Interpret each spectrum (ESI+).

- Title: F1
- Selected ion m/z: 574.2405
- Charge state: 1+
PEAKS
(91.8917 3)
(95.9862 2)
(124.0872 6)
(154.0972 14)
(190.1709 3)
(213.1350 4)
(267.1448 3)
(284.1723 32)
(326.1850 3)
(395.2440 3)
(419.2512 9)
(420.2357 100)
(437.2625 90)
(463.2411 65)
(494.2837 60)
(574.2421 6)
Best ion formula, uncertain: C21H36N9O8S+. Elutes at 2.5 min.
Peaks: 124.0872 C6H10N3+ | 154.0972 C7H12N3O+ | 284.1723 C12H22N5O3+ | 437.2625 C19H33N8O4+ | 463.2411 C20H31N8O5+ | 494.2837 C21H36N9O5+ | 574.2421 precursor

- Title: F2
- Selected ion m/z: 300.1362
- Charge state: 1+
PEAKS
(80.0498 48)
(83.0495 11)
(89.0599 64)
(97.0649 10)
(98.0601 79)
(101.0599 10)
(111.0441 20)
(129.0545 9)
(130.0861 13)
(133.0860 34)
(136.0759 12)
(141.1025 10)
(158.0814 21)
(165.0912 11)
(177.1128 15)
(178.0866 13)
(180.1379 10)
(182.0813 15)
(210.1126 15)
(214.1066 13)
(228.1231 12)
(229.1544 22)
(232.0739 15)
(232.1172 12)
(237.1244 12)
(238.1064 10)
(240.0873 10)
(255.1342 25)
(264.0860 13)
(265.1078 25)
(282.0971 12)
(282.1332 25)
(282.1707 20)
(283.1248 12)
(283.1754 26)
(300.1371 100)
Candidate ion formulas, none certain: C14H23NO4P+ (score 0.27, explains 63%). Neutral losses: C5H8 to 232.0739. Fragments with one fitting formula: 165.0912 C10H13O2+, 158.0814 C7H12NO3+, 141.1025 C7H13N2O+, 136.0759 C8H10NO+, 133.0860 C6H13O3+, 130.0861 C6H12NO2+, 129.0545 C6H9O3+, 111.0441 C6H7O2+, 101.0599 C5H9O2+, 98.0601 C5H8NO+, 97.0649 C6H9O+, 89.0599 C4H9O2+, 83.0495 C5H7O+, 80.0498 C5H6N+. Elutes at 2.4 min.

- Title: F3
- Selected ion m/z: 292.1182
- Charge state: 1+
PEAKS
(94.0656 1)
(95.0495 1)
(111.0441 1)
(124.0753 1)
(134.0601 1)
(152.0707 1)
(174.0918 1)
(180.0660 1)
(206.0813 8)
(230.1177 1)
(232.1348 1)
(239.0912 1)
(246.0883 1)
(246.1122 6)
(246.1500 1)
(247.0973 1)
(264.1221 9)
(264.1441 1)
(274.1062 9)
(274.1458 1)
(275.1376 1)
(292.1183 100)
Composition C15H18NO5+; not identified further. Elutes at 2.2 min.

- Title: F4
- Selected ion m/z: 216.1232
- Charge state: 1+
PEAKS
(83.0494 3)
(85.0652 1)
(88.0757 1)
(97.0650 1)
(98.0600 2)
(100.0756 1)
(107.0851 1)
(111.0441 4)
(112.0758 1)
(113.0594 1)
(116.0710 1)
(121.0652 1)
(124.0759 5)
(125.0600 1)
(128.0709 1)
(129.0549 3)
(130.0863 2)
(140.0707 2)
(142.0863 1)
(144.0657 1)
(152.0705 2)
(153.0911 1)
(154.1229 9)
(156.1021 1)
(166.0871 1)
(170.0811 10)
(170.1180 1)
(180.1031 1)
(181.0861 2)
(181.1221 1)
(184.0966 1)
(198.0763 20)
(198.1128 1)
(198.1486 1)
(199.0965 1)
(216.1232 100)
Likely formula C10H17NO4 ([M+H]+, ion C10H18NO4+). Elutes at 2.1 min.
Peaks: 83.0494 C5H7O+ | 85.0652 C5H9O+ | 98.0600 C5H8NO+ | 107.0851 C8H11+ | 111.0441 C6H7O2+ | 112.0758 C6H10NO+ | 121.0652 C8H9O+ | 124.0759 C7H10NO+ | 125.0600 C7H9O2+ | 128.0709 C6H10NO2+ | 129.0549 C6H9O3+ | 130.0863 C6H12NO2+ | 140.0707 C7H10NO2+ | 142.0863 C7H12NO2+ | 144.0657 C6H10NO3+ | 152.0705 C8H10NO2+ | 154.1229 C9H16NO+ | 156.1021 C8H14NO2+ | 170.0811 C8H12NO3+ | 181.0861 C10H13O3+ | 198.1128 C10H16NO3+ | 199.0965 C10H15O4+ | 216.1232 precursor

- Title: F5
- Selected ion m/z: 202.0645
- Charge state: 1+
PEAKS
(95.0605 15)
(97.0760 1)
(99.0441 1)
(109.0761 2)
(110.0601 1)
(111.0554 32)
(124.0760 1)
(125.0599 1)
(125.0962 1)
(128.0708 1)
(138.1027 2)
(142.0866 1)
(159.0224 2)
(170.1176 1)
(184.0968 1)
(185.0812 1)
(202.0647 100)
Likely formula C7H11N3O2S ([M+H]+, ion C7H12N3O2S+). Elutes at 2.2 min.
Peaks: 95.0605 C5H7N2+ | 109.0761 C6H9N2+ | 111.0554 C5H7N2O+ | 138.1027 C7H12N3+ | 142.0866 C7H12NO2+ | 159.0224 C5H7N2O2S+ | 202.0647 precursor

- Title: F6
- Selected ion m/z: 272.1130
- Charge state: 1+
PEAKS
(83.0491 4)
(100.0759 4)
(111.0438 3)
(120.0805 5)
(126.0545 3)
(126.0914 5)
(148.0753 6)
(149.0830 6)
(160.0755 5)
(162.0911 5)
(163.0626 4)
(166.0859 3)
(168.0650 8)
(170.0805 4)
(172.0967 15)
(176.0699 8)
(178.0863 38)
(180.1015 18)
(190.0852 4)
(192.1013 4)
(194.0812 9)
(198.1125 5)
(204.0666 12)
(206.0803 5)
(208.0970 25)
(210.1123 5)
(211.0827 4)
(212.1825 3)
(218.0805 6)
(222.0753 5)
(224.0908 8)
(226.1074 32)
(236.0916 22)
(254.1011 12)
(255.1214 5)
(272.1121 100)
Likely formula C12H17NO6 ([M+H]+, ion C12H18NO6+). Elutes at 1.2 min.
Peaks: 83.0491 C5H7O+ | 100.0759 C5H10NO+ | 111.0438 C6H7O2+ | 120.0805 C8H10N+ | 126.0545 C6H8NO2+ | 126.0914 C7H12NO+ | 148.0753 C9H10NO+ | 149.0830 C9H11NO+• | 160.0755 C10H10NO+ | 162.0911 C10H12NO+ | 166.0859 C9H12NO2+ | 168.0650 C8H10NO3+ | 170.0805 C8H12NO3+ | 172.0967 C8H14NO3+ | 176.0699 C10H10NO2+ | 178.0863 C10H12NO2+ | 180.1015 C10H14NO2+ | 192.1013 C11H14NO2+ | 194.0812 C10H12NO3+ | 198.1125 C10H16NO3+ | 204.0666 C11H10NO3+ | 208.0970 C11H14NO3+ | 210.1123 C11H16NO3+ | 218.0805 C12H12NO3+ | 226.1074 C11H16NO4+ | 236.0916 C12H14NO4+ | 272.1121 precursor

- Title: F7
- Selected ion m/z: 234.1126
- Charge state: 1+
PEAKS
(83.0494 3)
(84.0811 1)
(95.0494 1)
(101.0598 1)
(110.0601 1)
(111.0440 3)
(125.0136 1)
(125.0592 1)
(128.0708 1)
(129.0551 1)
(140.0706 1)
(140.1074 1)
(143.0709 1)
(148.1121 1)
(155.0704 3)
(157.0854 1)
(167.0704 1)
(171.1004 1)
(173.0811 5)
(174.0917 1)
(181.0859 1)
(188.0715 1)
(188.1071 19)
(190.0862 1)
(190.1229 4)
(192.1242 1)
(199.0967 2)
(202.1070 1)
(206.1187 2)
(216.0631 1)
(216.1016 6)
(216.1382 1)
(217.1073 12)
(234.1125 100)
Best ion formula, uncertain: C13H16NO3+. Elutes at 1.9 min.
Peaks: 83.0494 C5H7O+ | 84.0811 C5H10N+ | 111.0440 C6H7O2+ | 125.0592 C7H9O2+ | 128.0708 C6H10NO2+ | 129.0551 C6H9O3+ | 155.0704 C8H11O3+ | 174.0917 C11H12NO+ | 181.0859 C10H13O3+ | 188.1071 C12H14NO+ | 190.1229 C12H16NO+ | 206.1187 C12H16NO2+ | 216.1016 C13H14NO2+ | 234.1125 precursor

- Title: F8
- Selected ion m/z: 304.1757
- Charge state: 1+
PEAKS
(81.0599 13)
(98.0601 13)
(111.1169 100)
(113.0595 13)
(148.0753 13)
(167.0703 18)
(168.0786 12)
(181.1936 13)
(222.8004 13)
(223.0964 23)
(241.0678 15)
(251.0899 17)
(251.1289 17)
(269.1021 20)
Best ion formula, uncertain: C14H26NO6+. This spectrum alone may not be enough to confirm it. Elutes at 2.0 min.
Structure candidates for C14H22O6 [M+NH4]+, most likely first: 13% C=C(C)C(=O)OCCOCCOCCOC(=O)C(=C)C | 87% something else
Peaks: 111.1169 C8H15+ | 113.0595 C6H9O2+ | 167.0703 C9H11O3+ | 168.0786 C9H12O3+• | 223.0964 C12H15O4+ | 251.1289 C14H19O4+

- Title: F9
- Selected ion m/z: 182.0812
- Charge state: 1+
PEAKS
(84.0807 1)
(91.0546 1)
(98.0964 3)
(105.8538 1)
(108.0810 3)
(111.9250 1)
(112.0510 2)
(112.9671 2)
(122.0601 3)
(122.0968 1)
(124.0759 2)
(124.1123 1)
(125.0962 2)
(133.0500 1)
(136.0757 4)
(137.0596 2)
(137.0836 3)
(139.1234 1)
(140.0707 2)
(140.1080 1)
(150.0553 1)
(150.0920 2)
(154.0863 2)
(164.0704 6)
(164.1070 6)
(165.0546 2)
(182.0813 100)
Likely formula C9H11NO3 ([M+H]+, ion C9H12NO3+). Elutes at 2.4 min.
Structure candidates for C9H11NO3 [M+H]+, most likely first: 16% Tyrosine, NC(Cc1ccc(O)cc1)C(=O)O | 84% something else
Peaks: 84.0807 C5H10N+ | 91.0546 C7H7+ | 98.0964 C6H12N+ | 108.0810 C7H10N+ | 122.0601 C7H8NO+ | 124.0759 C7H10NO+ | 136.0757 C8H10NO+ | 137.0596 C8H9O2+ | 137.0836 C8H11NO+• | 140.0707 C7H10NO2+ | 150.0553 C8H8NO2+ | 154.0863 C8H12NO2+ | 164.0704 C9H10NO2+ | 165.0546 C9H9O3+ | 182.0813 precursor

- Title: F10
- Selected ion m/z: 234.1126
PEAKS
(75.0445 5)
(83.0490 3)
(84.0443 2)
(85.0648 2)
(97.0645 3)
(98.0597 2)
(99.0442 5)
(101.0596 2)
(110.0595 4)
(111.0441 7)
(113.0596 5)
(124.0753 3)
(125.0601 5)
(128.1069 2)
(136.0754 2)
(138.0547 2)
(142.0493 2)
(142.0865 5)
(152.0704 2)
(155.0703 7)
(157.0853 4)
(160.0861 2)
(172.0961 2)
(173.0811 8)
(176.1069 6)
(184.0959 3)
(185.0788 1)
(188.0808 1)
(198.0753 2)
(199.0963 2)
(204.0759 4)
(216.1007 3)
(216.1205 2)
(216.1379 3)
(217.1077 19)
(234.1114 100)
Best ion formula, uncertain: C13H16NO3+. Elutes at 1.1 min.
Peaks: 75.0445 C3H7O2+ | 83.0490 C5H7O+ | 84.0443 C4H6NO+ | 85.0648 C5H9O+ | 97.0645 C6H9O+ | 98.0597 C5H8NO+ | 99.0442 C5H7O2+ | 101.0596 C5H9O2+ | 110.0595 C6H8NO+ | 111.0441 C6H7O2+ | 113.0596 C6H9O2+ | 124.0753 C7H10NO+ | 125.0601 C7H9O2+ | 136.0754 C8H10NO+ | 138.0547 C7H8NO2+ | 142.0493 C6H8NO3+ | 142.0865 C7H12NO2+ | 152.0704 C8H10NO2+ | 155.0703 C8H11O3+ | 157.0853 C8H13O3+ | 176.1069 C11H14NO+ | 234.1114 precursor

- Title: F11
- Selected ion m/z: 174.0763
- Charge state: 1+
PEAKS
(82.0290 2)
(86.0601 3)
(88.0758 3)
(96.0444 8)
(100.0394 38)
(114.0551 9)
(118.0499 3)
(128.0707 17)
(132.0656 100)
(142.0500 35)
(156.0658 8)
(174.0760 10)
Likely formula C7H11NO4 ([M+H]+, ion C7H12NO4+). Elutes at 1.4 min.
Peaks: 96.0444 C5H6NO+ | 100.0394 C4H6NO2+ | 114.0551 C5H8NO2+ | 128.0707 C6H10NO2+ | 132.0656 C5H10NO3+ | 142.0500 C6H8NO3+ | 156.0658 C7H10NO3+ | 174.0760 precursor

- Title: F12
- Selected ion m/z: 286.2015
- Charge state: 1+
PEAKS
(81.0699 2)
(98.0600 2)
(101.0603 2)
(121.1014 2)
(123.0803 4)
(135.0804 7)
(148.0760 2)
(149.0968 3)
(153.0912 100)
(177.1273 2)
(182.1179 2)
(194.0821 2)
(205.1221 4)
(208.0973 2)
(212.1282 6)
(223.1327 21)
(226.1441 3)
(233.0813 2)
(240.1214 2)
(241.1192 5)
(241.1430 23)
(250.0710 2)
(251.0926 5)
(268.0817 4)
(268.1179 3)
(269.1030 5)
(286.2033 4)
Likely formula C15H24O4 ([M+NH4]+, ion C15H28NO4+). Elutes at 2.3 min.
Peaks: 123.0803 C8H11O+ | 135.0804 C9H11O+ | 153.0912 C9H13O2+ | 212.1282 C11H18NO3+ | 223.1327 C13H19O3+ | 241.1430 C13H21O4+ | 286.2033 precursor

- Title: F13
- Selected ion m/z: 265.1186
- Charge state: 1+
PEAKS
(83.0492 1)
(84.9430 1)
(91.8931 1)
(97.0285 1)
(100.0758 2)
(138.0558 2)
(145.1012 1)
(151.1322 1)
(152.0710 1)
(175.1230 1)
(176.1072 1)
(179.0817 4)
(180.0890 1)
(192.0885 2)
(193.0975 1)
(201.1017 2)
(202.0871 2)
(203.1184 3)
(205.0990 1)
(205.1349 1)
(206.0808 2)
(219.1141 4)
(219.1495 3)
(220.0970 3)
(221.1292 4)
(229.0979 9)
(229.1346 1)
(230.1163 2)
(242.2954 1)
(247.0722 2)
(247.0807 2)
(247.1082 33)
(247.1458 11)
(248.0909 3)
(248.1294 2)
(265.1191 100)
Best ion formula, uncertain: C13H17N2O4+. Elutes at 2.1 min.
Peaks: 100.0758 C5H10NO+ | 138.0558 C7H8NO2+ | 152.0710 C8H10NO2+ | 179.0817 C9H11N2O2+ | 193.0975 C10H13N2O2+ | 201.1017 C12H13N2O+ | 202.0871 C12H12NO2+ | 203.1184 C12H15N2O+ | 206.0808 C11H12NO3+ | 220.0970 C12H14NO3+ | 221.1292 C12H17N2O2+ | 229.0979 C13H13N2O2+ | 247.1082 C13H15N2O3+ | 265.1191 precursor

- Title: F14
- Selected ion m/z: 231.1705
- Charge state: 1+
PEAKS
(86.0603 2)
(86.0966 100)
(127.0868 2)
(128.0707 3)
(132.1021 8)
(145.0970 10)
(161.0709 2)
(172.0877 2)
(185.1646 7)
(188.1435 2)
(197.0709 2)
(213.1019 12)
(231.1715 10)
Tentatively H-Ile-Val-OH, CCC(C)C(N)C(=O)NC(C(=O)O)C(C)C or a related isomer (C11H22N2O3, [M+H]+). Class: Carboxylic acids and derivatives. Elutes at 2.2 min.
Structure candidates for C11H22N2O3 [M+H]+, most likely first: 49% H-Ile-Val-OH, CCC(C)C(N)C(=O)NC(C(=O)O)C(C)C | 6% Leucylvaline, CC(C)CC(N)C(=O)NC(C(=O)O)C(C)C | 45% something else
Peaks: 86.0966 C5H12N+ | 132.1021 C6H14NO2+ | 145.0970 C6H13N2O2+ | 185.1646 C10H21N2O+ | 231.1715 precursor

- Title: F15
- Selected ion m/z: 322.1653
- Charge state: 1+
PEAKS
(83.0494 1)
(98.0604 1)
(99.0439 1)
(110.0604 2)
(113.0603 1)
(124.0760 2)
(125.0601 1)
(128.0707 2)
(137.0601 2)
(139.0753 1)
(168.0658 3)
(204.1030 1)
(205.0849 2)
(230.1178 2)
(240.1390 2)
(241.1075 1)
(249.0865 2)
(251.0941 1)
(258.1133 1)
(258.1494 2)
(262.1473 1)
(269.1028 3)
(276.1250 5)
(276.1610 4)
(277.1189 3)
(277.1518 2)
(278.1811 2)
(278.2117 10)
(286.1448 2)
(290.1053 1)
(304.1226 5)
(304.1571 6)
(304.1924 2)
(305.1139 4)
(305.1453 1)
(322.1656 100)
Best ion formula, uncertain: C17H24NO5+. This spectrum alone may not be enough to confirm it. Elutes at 2.5 min.

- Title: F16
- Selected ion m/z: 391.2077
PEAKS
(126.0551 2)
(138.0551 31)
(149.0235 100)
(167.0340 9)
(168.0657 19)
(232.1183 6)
Best ion formula, uncertain: C17H31N2O8+. Another ion of the same compound would help confirm this. Elutes at 2.4 min.
Peaks: 138.0551 C7H8NO2+ | 149.0235 C8H5O3+ | 167.0340 C8H7O4+ | 168.0657 C8H10NO3+ | 232.1183 C10H18NO5+

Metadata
Source given for the study: Ocean Environmental Samples
Mass spectrometer: Q Exactive
Method: Q Exactive LC-MS
Project: 220420 PlumesBlooms EnvMetabOrbi
Keywords: Ocean
